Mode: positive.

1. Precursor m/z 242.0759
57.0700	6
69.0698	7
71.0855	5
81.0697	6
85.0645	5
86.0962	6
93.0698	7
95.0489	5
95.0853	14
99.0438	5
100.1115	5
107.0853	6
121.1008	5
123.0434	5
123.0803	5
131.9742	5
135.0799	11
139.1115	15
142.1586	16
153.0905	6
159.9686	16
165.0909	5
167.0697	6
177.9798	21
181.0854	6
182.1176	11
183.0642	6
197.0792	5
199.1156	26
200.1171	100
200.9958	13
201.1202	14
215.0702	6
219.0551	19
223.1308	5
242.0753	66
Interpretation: Low-mass fragments fit 85.0645 C5H9O+, 57.0700 C4H9+. Observed at 298 s.

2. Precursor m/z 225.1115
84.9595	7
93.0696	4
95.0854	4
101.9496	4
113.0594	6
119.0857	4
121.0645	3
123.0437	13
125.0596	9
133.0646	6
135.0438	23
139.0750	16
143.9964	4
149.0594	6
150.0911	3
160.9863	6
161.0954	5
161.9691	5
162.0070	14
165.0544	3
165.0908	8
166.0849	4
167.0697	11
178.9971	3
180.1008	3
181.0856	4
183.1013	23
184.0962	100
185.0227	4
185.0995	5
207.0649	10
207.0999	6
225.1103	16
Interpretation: Ion C12H17O4+, likely [M+H]+ of C12H16O4; structure open. Much of the strong signal is not assigned to this ion. Observed at 298 s.

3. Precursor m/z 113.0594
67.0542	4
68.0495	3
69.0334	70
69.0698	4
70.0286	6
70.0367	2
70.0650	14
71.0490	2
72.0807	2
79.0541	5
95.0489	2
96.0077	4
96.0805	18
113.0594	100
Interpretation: Low-mass fragments fit 79.0541 C6H7+, 70.0286 C3H4NO+, 69.0698 C5H9+, 69.0334 C4H5O+, 67.0542 C5H7+. Observed at 299 s.

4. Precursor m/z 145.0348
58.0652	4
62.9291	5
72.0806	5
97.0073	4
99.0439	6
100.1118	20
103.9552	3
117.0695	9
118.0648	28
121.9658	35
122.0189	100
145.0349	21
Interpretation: Low-mass fragments fit 99.0439 C5H7O2+. Observed at 301 s.

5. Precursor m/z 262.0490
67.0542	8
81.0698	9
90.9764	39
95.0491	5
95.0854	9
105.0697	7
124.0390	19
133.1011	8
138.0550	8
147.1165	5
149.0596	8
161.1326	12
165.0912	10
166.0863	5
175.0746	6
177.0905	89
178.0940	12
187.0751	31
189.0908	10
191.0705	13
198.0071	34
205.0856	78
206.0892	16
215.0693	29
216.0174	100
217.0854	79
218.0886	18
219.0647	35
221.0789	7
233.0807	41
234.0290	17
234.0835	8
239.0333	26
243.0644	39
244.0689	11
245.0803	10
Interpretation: Likely calcium adduct ion: CaC7H15N4O2Cl+. Confidence 0.64. Observed at 303 s.

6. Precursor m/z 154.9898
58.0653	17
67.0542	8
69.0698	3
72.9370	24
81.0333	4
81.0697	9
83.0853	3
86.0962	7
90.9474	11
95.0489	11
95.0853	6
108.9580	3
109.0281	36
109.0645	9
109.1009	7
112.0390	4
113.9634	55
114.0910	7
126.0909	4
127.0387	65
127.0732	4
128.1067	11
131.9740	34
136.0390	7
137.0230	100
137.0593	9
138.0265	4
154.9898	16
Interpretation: Likely iron adduct ion: FeC4H7N2O+. A better scan would help confirm this. Confidence 0.91. Observed at 304 s.

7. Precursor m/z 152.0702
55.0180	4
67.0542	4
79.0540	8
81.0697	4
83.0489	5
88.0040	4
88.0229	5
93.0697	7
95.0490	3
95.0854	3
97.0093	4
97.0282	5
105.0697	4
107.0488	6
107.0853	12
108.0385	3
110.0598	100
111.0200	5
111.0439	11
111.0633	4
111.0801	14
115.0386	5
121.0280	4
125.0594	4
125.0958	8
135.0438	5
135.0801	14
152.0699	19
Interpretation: Ion C8H10NO2+, likely [M+H]+ of C8H9NO2; structure open. Confidence 0.82. Observed at 306 s.
Peak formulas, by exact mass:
55.0180 C3H3O+ (C5H7NO lost)
67.0542 C5H7+ (C3H3NO2 lost)
79.0540 C6H7+ (C2H3NO2 lost)
81.0697 C6H9+ (C2HNO2 lost)
83.0489 C5H7O+ (C3H3NO lost)
93.0697 C7H9+ (CHNO2 lost)
97.0282 C5H5O2+ (C3H5N lost)
107.0488 C7H7O+ (CH3NO lost)
110.0598 C6H8NO+ (C2H2O lost)
111.0439 C6H7O2+ (C2H3N lost)
135.0438 C8H7O2+ (NH3 lost)
152.0699 precursor
Ranked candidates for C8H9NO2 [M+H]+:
Acetaminophen, CC(=O)Nc1ccc(O)cc1 0.31
3-Acetamidophenol, CC(=O)Nc1cccc(O)c1 0.08
something else 0.61

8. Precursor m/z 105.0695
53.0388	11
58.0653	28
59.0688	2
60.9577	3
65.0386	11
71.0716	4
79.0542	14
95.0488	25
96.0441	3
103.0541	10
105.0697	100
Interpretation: Ion formula C8H9+; adduct and structure open. Observed at 306 s.

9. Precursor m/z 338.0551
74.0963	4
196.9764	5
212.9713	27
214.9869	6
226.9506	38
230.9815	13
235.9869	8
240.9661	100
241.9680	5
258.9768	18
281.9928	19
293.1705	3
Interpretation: Reads as inorganic or metal-containing ion. Confidence 0.80. Observed at 307 s.

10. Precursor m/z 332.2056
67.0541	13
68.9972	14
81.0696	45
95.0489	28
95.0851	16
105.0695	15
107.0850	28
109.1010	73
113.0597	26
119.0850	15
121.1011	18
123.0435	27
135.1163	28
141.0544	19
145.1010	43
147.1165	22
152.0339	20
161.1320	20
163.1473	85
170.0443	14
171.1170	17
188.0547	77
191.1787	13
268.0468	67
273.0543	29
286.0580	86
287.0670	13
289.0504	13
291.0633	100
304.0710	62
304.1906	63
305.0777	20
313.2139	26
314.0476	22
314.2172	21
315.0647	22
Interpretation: Ion formula probably C16H30NO6+. A better scan would help confirm this. Confidence 0.82. Observed at 307 s.
Peak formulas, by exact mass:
67.0541 C5H7+
68.9972 C3HO2+
81.0696 C6H9+
95.0489 C6H7O+
95.0851 C7H11+
105.0695 C8H9+
107.0850 C8H11+
109.1010 C8H13+
113.0597 C6H9O2+
119.0850 C9H11+
121.1011 C9H13+
123.0435 C7H7O2+
135.1163 C10H15+
141.0544 C7H9O3+
145.1010 C11H13+
147.1165 C11H15+
152.0339 C7H6NO3+
161.1320 C12H17+
163.1473 C12H19+
170.0443 C7H8NO4+
171.1170 C13H15+
188.0547 C7H10NO5+
191.1787 C14H23+

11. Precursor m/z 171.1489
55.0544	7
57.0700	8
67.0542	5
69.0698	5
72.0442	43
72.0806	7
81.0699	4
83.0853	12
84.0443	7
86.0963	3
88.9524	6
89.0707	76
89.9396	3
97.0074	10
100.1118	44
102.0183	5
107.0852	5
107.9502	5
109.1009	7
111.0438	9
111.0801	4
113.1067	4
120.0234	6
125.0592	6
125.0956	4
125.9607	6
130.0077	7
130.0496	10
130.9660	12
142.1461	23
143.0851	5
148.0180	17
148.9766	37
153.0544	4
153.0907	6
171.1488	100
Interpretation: Ion C9H19N2O+, likely [M+H]+ of C9H18N2O; structure open. Confidence 0.86. Observed at 308 s.
Peak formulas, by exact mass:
55.0544 C4H7+
57.0700 C4H9+
67.0542 C5H7+
69.0698 C5H9+
72.0442 C3H6NO+ (C6H13N lost)
72.0806 C4H10N+ (C5H9NO lost)
81.0699 C6H9+ (C3H10N2O lost)
83.0853 C6H11+ (C3H8N2O lost)
84.0443 C4H6NO+ (C5H13N lost)
86.0963 C5H12N+ (C4H7NO lost)
89.0707 C3H9N2O+ (C6H10 lost)
100.1118 C6H14N+ (C3H5NO lost)
107.0852 C8H11+ (CH8N2O lost)
109.1009 C8H13+ (CH6N2O lost)
111.0801 C7H11O+ (C2H8N2 lost)
113.1067 C6H13N2+ (C3H6O lost)
125.0956 C8H13O+ (CH6N2 lost)
171.1488 precursor

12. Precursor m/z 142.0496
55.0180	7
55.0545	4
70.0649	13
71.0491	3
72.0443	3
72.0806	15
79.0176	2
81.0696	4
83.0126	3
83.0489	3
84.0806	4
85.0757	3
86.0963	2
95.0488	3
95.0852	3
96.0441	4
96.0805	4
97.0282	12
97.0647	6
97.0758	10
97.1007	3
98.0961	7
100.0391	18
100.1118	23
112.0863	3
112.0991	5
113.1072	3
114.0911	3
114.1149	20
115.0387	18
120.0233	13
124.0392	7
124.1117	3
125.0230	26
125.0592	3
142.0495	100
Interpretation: Ion formula C6H8NO3+; adduct and structure open. A better scan would help confirm this. Observed at 308 s.

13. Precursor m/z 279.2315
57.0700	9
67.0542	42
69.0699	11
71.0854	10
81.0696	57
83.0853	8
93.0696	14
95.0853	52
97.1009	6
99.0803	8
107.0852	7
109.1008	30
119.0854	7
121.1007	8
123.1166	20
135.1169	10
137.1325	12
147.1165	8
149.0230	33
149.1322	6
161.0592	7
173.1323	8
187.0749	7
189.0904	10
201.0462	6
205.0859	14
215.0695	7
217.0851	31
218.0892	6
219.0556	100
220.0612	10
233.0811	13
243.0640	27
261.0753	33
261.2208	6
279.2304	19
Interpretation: Ion formula C18H31O2+; adduct and structure open. Observed at 308 s.

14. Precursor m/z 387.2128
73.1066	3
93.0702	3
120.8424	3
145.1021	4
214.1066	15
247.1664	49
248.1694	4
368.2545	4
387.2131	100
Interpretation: Ion C21H32NaO5+, likely [M+Na]+ of C21H32O5; structure open. A better scan would help confirm this. Confidence 0.86. Observed at 310 s.
Peak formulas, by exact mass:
93.0702 C7H9+
247.1664 C14H24NaO2+
387.2131 precursor
Ranked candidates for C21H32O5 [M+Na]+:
Talarolutin B, CC1CC(=O)C2=C(O1)OC1(C)CCC3C(C)(C)C(O)CC(O)C3(C)C1C2 0.17
Tricycloalternarene E, CC(CO)CCCC(C)C1=CCC2(C)OC3=C(CC12O)C(=O)C(O)CC3 0.04
Tricycloalternarene 6b, CC(CCC(O)C(C)(C)O)C1=CCC2(C)OC3=C(CC12)C(=O)C(O)CC3 0.03
Tricycloalternarene 6a, CC(CCC(O)C(C)(C)O)C1=CCC2(C)OC3=C(CC12)C(=O)CCC3O 0.03
something else 0.73

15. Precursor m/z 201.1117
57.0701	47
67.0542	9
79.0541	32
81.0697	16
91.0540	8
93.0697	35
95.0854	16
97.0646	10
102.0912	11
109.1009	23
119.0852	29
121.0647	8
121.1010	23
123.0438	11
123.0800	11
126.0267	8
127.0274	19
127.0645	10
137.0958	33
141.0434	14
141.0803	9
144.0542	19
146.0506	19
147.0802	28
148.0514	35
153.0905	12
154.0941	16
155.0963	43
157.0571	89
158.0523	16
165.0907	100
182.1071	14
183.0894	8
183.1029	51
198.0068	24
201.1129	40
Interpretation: Ion C10H17O4+, likely [M+H]+ of C10H16O4; structure open. Confidence 0.80. Observed at 312 s.
Peak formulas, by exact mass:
57.0701 C4H9+
67.0542 C5H7+
79.0541 C6H7+
81.0697 C6H9+
91.0540 C7H7+
93.0697 C7H9+
95.0854 C7H11+
97.0646 C6H9O+
109.1009 C8H13+ (C2H4O4 lost)
119.0852 C9H11+ (CH6O4 lost)
121.0647 C8H9O+ (C2H8O3 lost)
121.1010 C9H13+ (CH4O4 lost)
123.0438 C7H7O2+ (C3H10O2 lost)
123.0800 C8H11O+ (C2H6O3 lost)
137.0958 C9H13O+ (CH2O2 + H2O lost)
147.0802 C10H11O+ (3 H2O lost)
153.0905 C9H13O2+ (CH4O2 lost)
165.0907 C10H13O2+ (2 H2O lost)
201.1129 precursor

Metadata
MS platform: Q Exactive
Method: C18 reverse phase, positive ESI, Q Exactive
Run type: pooled QC
Data set: Chemical and Genetic Fungal Diversity
